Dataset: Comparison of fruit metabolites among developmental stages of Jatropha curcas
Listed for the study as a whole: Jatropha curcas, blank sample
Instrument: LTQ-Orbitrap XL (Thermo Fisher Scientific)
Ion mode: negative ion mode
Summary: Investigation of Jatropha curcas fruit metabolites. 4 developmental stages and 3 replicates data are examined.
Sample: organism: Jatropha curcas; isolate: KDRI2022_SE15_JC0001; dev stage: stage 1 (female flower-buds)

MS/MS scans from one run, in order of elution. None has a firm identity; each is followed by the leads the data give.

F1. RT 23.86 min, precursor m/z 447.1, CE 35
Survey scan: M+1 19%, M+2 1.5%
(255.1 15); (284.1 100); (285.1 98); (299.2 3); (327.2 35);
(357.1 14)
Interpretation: Tentative composition C21H19O11-. A better scan would help confirm this.

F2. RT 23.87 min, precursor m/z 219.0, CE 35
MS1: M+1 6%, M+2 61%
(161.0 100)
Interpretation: Tentative composition C8H5Cl2O3-.

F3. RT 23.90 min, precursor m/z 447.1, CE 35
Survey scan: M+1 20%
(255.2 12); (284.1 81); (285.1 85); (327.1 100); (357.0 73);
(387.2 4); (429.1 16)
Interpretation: Tentative composition C21H19O11-. A better scan would help confirm this.
